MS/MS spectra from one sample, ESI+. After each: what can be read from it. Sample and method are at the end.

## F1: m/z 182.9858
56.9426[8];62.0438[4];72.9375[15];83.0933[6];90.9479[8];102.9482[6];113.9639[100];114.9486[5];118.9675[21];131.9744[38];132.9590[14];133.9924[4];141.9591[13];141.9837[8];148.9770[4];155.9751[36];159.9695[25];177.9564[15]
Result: Likely inorganic or metal-containing ion. It comes off at 282 s.

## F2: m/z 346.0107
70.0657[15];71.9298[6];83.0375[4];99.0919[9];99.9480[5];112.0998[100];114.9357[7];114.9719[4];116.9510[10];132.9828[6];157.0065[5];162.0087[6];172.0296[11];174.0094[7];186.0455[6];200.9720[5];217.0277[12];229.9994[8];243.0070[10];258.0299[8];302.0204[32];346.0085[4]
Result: Losses from the precursor: CO2 to 302.0204. Small ions: 99.0919 C5H11N2+, 70.0657 C4H8N+. Possible markers: 70.0657 (proline immonium). No confident formula. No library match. It comes off at 285 s.

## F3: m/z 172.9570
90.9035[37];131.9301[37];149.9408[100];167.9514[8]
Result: Likely inorganic or metal-containing ion. It comes off at 304 s.

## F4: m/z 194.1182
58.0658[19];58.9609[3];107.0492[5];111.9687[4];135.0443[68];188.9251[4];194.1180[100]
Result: Best ion formula, uncertain: C11H16NO2+. This spectrum alone may not be enough to confirm it. It comes off at 306 s.
Fragment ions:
- 194.1180 = precursor
- 135.0443 = C8H7O2+ (loss of C3H9N)
- 107.0492 = C7H7O+ (loss of C4H9NO)
- 58.0658 = C3H8N+
Possible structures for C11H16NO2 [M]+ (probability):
- (4-carboxyphenyl)methyl-trimethylazanium, C[N+](C)(C)Cc1ccc(C(=O)O)cc1 41%
- (3-carboxyphenyl)methyl-trimethylazanium, C[N+](C)(C)Cc1cccc(C(=O)O)c1 4%
- none of these 55%

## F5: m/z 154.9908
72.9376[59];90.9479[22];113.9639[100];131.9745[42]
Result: Likely inorganic or metal-containing ion. It comes off at 308 s.

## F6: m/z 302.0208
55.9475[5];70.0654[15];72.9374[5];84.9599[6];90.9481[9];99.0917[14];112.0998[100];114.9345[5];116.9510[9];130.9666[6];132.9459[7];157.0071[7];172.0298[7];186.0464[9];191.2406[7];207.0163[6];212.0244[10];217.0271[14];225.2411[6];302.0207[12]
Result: Small ions: 99.0917 C5H11N2+, 70.0654 C4H8N+. Possible markers: 70.0654 (proline immonium). No confident formula. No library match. It comes off at 321 s.

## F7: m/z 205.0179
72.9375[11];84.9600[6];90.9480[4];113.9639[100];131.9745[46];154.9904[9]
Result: Likely inorganic or metal-containing ion. It comes off at 322 s.

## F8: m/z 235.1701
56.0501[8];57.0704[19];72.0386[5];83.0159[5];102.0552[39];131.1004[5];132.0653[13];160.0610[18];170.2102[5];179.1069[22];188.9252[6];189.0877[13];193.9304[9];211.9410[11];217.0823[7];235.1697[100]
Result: The ion is C15H23O2+. A better scan would help confirm this. It comes off at 322 s.

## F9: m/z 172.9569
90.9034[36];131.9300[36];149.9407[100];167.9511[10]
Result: Likely inorganic or metal-containing ion. It comes off at 326 s.

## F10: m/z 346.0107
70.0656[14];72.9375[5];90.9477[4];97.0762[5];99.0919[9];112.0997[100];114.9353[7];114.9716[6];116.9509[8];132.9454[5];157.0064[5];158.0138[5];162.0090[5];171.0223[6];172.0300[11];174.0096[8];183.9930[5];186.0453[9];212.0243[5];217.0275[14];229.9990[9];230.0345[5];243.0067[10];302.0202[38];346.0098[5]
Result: Losses from the precursor: CO2 to 302.0202. Small ions: 99.0919 C5H11N2+, 97.0762 C5H9N2+, 70.0656 C4H8N+. No confident formula. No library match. It comes off at 331 s.

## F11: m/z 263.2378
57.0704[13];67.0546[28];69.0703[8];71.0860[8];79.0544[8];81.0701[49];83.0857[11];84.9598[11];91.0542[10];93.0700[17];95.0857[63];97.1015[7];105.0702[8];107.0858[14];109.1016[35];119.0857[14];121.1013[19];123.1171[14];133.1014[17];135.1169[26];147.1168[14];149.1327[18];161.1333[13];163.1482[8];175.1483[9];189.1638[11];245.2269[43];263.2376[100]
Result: The ion is C18H31O+. Class: Fatty Acyls. It comes off at 332 s.
Fragment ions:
- 263.2376 = precursor
- 245.2269 = C18H29+ (loss of H2O)
- 189.1638 = C14H21+ (loss of C4H10O)
- 175.1483 = C13H19+ (loss of C5H12O)
- 163.1482 = C12H19+
- 161.1333 = C12H17+
- 149.1327 = C11H17+
- 147.1168 = C11H15+
- 135.1169 = C10H15+
- 133.1014 = C10H13+
- 123.1171 = C9H15+
- 121.1013 = C9H13+
- 119.0857 = C9H11+
- 109.1016 = C8H13+
- 107.0858 = C8H11+
- 105.0702 = C8H9+
- 97.1015 = C7H13+
- 95.0857 = C7H11+
- 93.0700 = C7H9+
- 91.0542 = C7H7+
- 83.0857 = C6H11+
- 81.0701 = C6H9+
- 79.0544 = C6H7+
- 71.0860 = C5H11+
- 69.0703 = C5H9+
- 67.0546 = C5H7+
- 57.0704 = C4H9+

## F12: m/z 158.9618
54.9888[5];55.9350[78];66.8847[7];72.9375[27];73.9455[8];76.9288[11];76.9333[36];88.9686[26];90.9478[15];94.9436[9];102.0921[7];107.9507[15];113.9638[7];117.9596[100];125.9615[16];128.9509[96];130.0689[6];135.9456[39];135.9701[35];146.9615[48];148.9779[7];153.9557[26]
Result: Likely inorganic or metal-containing ion. It comes off at 335 s.

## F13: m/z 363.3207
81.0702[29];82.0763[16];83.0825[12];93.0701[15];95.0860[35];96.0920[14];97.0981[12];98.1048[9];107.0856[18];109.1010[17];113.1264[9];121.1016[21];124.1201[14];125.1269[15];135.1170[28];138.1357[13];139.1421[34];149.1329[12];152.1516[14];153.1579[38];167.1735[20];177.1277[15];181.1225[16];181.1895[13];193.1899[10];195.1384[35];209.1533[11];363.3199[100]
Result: Small ions: 149.1329 C11H17+, 135.1170 C10H15+, 121.1016 C9H13+, 109.1010 C8H13+, 107.0856 C8H11+, 95.0860 C7H11+, 93.0701 C7H9+, 81.0702 C6H9+. No confident formula. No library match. It comes off at 349 s.

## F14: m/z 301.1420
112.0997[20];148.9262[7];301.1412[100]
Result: The ion is C16H22NaO4+. This ion alone may not settle the call. It comes off at 350 s.

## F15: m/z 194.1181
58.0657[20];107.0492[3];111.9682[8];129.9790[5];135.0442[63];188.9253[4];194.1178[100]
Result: [M]+ of C11H16NO2; best candidate, uncertain: (4-carboxyphenyl)methyl-trimethylazanium, C[N+](C)(C)Cc1ccc(C(=O)O)cc1. It comes off at 351 s.
Fragment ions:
- 194.1178 = precursor
- 135.0442 = C8H7O2+ (loss of C3H9N)
- 107.0492 = C7H7O+ (loss of C4H9NO)
- 58.0657 = C3H8N+
Possible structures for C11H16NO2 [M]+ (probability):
- (4-carboxyphenyl)methyl-trimethylazanium, C[N+](C)(C)Cc1ccc(C(=O)O)cc1 58%
- (3-carboxyphenyl)methyl-trimethylazanium, C[N+](C)(C)Cc1cccc(C(=O)O)c1 6%
- none of these 36%

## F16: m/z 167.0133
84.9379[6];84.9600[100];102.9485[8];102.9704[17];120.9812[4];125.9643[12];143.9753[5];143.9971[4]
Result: Likely inorganic or metal-containing ion. It comes off at 352 s.

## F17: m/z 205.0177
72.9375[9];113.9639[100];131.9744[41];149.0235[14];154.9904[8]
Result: Likely inorganic or metal-containing ion. It comes off at 353 s.

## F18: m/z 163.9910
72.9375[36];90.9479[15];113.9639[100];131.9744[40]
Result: Likely inorganic or metal-containing ion. It comes off at 353 s.

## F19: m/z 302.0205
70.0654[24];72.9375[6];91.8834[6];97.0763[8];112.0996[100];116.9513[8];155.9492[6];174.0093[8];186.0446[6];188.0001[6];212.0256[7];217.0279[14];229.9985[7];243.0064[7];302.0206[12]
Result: Small ions: 97.0763 C5H9N2+, 70.0654 C4H8N+. Possible markers: 70.0654 (proline immonium). No confident formula. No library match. It comes off at 354 s.

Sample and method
Source: Homo sapiens
Mass spectrometer: Q Exactive
Preparation in this study: Plasma processed with Phree phospholipid removal kit (Phenomenex); Vanquish-Q Exactive, HESI positive mode; reverse phase C18 column, water-acetonitrile gradient with 0.1% formic acid.
Study design: The study compares plasma metabolomes between disease states, with matched samples from the same children.
Extract: methanol-water 4:1
Method: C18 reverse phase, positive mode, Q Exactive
Clinical group: Kawasaki disease, acute illness
Material: blood plasma
Title: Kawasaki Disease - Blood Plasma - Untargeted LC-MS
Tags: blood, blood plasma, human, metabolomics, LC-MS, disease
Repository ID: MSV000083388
